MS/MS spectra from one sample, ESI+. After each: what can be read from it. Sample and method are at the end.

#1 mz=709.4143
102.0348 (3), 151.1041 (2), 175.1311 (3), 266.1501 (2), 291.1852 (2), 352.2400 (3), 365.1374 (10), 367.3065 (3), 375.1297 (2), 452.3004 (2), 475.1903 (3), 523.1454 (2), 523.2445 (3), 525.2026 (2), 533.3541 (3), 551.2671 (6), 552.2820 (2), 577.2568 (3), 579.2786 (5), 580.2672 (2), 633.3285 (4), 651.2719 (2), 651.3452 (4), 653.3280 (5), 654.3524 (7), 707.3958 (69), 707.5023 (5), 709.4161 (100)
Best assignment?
No confident formula. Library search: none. Observed at 8.5 min.

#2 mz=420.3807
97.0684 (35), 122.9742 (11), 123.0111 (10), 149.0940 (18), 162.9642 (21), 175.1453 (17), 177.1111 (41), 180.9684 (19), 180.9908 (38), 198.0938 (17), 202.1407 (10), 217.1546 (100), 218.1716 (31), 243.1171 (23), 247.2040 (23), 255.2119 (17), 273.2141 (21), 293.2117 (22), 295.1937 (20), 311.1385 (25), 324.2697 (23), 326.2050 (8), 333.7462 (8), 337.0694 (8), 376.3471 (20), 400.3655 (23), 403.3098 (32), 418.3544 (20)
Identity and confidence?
Best ion formula, uncertain: C27H50NO2+. A better scan would help confirm this. Some main peaks are unassigned, so the spectrum may be mixed. Observed at 8.7 min.

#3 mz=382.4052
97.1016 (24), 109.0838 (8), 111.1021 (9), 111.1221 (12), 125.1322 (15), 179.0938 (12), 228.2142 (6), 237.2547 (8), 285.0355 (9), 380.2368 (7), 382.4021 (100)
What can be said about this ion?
By mass alone: 125.1322 C9H17+, 97.1016 C7H13+. No confident formula. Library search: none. Observed at 9.9 min.

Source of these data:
Source: Homo sapiens
MS platform: maXis
Study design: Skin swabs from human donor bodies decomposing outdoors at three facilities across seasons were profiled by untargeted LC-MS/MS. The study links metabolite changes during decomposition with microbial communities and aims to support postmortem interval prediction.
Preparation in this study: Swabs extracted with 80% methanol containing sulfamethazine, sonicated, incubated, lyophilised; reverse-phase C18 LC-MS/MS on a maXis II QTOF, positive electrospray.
Material: skin swab
Method: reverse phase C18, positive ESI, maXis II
Extract: 80% methanol
Treatment: decomposition of donor body outdoors
Clinical group: deceased
Title: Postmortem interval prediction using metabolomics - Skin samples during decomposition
